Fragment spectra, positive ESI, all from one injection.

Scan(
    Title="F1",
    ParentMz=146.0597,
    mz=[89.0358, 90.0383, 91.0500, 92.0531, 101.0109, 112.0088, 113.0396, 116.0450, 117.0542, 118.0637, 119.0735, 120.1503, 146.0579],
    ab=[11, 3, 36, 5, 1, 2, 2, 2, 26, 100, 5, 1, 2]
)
The ion is C9H8NO+. A better scan would help confirm this. (p = 0.98). Observed at 9.9 min.
Peaks:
  118.0637 C8H8N+ loss of CO
  146.0579 C9H8NO+ (precursor)

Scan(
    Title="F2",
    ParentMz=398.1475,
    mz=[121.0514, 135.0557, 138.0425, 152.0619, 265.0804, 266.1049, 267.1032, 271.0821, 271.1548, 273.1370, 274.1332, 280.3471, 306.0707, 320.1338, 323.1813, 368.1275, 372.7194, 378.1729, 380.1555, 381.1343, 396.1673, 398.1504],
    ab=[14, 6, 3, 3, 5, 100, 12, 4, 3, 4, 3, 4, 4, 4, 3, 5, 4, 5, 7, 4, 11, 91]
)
Best ion formula, uncertain: C16H24N5O5S+. A better scan would help confirm this. (p = 0.68). Observed at 10.0 min.
Candidates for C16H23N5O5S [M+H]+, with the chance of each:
  2-Methylthioribosyl-trans-zeatin, CSc1nc(NCC=C(C)CO)c2ncn(C3OC(CO)C(O)C3O)c2n1: 9%
  CSc1nc(NC(O)C=C(C)C)c2ncn(C3OC(CO)C(O)C3O)c2n1: 7%
  not listed: 84%
Peaks:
  121.0514 C5H5N4+
  135.0557 C7H7N2O+
  265.0804 C12H13N2O5+
  398.1504 C16H24N5O5S+ (precursor)

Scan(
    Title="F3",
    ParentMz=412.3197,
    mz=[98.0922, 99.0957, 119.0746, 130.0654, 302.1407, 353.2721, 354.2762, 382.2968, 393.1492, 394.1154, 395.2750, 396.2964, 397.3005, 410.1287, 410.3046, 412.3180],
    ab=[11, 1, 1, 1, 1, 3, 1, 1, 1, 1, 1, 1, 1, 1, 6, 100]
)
The ion is C27H42NO2+. Observed at 10.1 min.

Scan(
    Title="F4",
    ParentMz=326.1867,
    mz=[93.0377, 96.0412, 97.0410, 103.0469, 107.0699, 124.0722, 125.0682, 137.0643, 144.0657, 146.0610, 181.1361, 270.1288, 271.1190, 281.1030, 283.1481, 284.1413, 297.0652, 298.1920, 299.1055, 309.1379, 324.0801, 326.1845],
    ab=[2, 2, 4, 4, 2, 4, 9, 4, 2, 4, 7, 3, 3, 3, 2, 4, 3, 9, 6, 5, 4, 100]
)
Precursor loses CO to 298.1920. Fragments with one fitting formula: 97.0410 C4H5N2O+. Observed at 10.4 min.

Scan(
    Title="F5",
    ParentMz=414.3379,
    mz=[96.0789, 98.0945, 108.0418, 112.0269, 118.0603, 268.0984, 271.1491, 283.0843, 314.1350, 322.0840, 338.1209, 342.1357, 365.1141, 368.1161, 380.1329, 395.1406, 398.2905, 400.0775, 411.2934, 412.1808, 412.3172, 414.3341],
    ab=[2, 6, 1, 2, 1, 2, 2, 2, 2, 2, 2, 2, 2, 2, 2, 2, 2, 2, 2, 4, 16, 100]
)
The ion is C27H44NO2+. A better scan would help confirm this. Observed at 10.4 min.

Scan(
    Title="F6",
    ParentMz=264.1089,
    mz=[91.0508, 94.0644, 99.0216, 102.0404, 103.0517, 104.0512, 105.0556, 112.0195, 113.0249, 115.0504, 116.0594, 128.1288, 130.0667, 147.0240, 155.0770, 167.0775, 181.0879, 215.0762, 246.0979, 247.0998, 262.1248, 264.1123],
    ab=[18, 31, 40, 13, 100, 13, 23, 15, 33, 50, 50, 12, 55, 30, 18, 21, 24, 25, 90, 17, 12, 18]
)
Precursor loses H2O to 246.0979. Observed at 10.6 min.

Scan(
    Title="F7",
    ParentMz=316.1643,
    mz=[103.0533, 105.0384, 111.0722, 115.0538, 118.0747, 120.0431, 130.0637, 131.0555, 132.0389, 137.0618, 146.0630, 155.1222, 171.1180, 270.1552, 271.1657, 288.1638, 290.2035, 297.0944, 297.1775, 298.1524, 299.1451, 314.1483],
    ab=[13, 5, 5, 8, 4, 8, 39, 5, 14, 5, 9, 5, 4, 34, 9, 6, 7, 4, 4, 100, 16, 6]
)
Likely formula C17H21N3O3 ([M+H]+, ion C17H22N3O3+). (p = 0.85). Observed at 10.6 min.
Candidates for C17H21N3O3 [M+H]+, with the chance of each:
  CC(C)CC1NC(=O)C2CC3(O)c4ccccc4NC3N2C1=O: 15%
  not listed: 85%
Peaks:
  103.0533 C8H7+
  115.0538 C9H7+
  120.0431 C7H6NO+
  130.0637 C9H8N+
  132.0389 C3H6N3O3+
  298.1524 C17H20N3O2+ loss of H2O

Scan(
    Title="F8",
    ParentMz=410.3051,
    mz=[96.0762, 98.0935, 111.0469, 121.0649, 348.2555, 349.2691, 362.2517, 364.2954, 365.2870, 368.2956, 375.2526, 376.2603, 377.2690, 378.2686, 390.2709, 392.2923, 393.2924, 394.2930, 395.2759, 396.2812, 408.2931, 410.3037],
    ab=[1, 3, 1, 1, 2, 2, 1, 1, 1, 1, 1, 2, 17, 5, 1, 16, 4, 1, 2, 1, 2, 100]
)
Likely formula C27H39NO2 ([M+H]+, ion C27H40NO2+). (p = 0.72). Observed at 10.7 min.
Candidates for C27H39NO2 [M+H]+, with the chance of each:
  Veratramine, Cc1c(C(C)C2NCC(C)CC2O)ccc2c1CC1C2CC=C2CC(O)CCC21C: 22%
  not listed: 78%
Peaks:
  121.0649 C8H9O+
  364.2954 C26H38N+ loss of CH2O2
  376.2603 C26H34NO+ loss of CH6O
  392.2923 C27H38NO+ loss of H2O
  410.3037 C27H40NO2+ (precursor)

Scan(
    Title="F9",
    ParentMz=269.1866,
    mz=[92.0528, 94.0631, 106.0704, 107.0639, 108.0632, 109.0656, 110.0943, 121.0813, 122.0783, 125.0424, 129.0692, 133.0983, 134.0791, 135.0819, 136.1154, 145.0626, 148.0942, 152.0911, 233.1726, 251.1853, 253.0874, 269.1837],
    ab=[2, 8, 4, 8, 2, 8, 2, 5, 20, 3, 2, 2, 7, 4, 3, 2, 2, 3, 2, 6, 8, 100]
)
Fragments with one fitting formula: 134.0791 C5H12NO3+, 108.0632 C3H10NO3+. Observed at 11.0 min.

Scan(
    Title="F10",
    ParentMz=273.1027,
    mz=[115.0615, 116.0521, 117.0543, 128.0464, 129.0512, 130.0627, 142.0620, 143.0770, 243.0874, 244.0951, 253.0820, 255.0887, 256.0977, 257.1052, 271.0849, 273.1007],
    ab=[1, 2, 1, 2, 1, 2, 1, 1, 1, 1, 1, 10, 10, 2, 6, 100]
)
Precursor loses H2O to 255.0887. Ranked ion formulas (unconfirmed): C10H17N4O3S+ 0.15. Observed at 11.1 min.

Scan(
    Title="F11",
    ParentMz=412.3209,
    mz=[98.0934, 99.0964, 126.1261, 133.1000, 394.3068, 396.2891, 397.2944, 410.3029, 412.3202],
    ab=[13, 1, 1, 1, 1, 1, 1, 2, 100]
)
The ion is C27H42NO2+. Observed at 11.2 min.

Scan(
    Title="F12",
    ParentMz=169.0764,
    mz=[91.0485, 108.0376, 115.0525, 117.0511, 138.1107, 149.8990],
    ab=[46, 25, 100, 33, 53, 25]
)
Tentatively Norharman, c1ccc2c(c1)[nH]c1cnccc12 (C11H8N2, [M+H]+). Much of the strong signal is not assigned to this ion. Observed at 11.2 min.

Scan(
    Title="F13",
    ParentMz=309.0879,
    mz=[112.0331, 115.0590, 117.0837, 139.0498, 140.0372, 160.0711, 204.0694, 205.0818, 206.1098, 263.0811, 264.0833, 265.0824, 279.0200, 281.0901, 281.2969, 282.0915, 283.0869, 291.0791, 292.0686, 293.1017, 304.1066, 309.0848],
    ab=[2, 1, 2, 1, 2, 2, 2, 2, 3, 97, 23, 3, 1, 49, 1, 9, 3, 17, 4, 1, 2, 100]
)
Precursor loses CO to 281.0901, CH2O2 to 263.0811. Observed at 12.0 min.

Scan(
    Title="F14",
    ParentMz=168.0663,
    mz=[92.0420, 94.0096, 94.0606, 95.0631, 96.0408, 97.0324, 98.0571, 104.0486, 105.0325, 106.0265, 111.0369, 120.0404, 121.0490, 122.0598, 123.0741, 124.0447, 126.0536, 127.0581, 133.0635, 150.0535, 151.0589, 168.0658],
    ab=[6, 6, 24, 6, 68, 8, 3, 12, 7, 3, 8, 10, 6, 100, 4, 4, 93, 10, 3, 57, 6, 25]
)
Best ion formula, uncertain: C8H10NO3+. (p = 0.53). Observed at 12.0 min.
Peaks:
  104.0486 C7H6N+ loss of CH2O2 + H2O
  105.0325 C7H5O+ loss of CH5NO2
  122.0598 C7H8NO+ loss of CH2O2
  126.0536 C6H8NO2+ loss of C2H2O
  150.0535 C8H8NO2+ loss of H2O
  168.0658 C8H10NO3+ (precursor)

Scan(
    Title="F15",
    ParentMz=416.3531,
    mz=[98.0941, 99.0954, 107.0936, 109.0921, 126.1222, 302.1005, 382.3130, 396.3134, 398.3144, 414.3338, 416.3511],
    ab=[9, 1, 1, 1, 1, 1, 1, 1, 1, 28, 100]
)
Likely formula C27H45NO2 ([M+H]+, ion C27H46NO2+). Observed at 12.1 min.

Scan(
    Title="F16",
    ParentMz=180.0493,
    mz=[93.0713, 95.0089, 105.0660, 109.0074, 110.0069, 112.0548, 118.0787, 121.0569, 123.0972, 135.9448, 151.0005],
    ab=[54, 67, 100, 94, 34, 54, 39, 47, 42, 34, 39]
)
Best ion formula, uncertain: C9H10NOS+. A better scan would help confirm this. Much of the strong signal is not assigned to this ion. Observed at 12.3 min.

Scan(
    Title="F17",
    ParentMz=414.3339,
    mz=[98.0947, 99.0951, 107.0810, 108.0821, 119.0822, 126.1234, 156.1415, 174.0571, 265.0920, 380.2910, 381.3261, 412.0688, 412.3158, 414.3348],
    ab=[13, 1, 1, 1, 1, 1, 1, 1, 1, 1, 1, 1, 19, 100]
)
Likely formula C27H43NO2 ([M+H]+, ion C27H44NO2+). Observed at 12.8 min.

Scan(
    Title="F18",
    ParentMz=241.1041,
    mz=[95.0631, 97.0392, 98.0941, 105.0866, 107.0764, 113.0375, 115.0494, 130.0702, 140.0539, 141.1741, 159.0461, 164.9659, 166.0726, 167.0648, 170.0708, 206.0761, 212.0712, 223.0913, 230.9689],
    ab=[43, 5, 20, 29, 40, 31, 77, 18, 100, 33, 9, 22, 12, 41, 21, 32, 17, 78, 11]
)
Precursor loses H2O to 223.0913, C2H5NO2 to 166.0726. Fragments with one fitting formula: 98.0941 C6H12N+. Observed at 12.9 min.

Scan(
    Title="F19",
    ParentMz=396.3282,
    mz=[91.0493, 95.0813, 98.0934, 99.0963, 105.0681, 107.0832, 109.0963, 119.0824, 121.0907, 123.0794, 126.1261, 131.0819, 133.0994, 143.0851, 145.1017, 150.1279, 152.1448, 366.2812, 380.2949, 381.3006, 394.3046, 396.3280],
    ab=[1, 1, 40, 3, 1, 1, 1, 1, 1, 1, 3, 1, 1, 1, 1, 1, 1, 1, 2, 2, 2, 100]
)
The ion is C27H42NO+. Observed at 13.0 min.

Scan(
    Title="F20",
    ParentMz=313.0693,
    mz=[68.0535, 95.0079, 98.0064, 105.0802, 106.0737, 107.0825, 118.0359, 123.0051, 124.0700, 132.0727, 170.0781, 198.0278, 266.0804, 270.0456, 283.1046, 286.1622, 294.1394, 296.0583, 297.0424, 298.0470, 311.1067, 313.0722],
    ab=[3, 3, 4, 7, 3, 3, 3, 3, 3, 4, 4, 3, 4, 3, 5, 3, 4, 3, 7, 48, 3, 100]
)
Best ion formula, uncertain: C17H13O6+. (p = 0.86). Observed at 13.1 min.

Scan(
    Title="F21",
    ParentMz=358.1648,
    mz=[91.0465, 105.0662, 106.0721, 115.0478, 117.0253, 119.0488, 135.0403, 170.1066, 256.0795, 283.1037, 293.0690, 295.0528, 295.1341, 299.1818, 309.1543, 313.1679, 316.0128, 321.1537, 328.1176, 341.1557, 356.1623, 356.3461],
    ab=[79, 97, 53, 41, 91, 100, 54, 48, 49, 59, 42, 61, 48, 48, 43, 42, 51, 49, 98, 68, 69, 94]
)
Best ion formula, uncertain: C20H24NO5+. Much of the strong signal is not assigned to this ion. Observed at 13.2 min.

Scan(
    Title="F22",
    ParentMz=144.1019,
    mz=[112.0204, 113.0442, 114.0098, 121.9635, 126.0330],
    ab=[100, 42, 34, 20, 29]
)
Best ion formula, uncertain: C7H14NO2+. Much of the strong signal is not assigned to this ion. Observed at 13.3 min.

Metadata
Species: Bacteria (unidentified marine isolate)
Instrument: micrOTOF-Q II
Study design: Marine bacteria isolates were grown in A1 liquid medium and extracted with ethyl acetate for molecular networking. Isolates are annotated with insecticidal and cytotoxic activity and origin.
Material: bacterial culture extract
Insecticidal activity class: C
Method: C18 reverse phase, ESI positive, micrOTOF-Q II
Medium: A1 liquid medium
Extract: ethyl acetate
Project: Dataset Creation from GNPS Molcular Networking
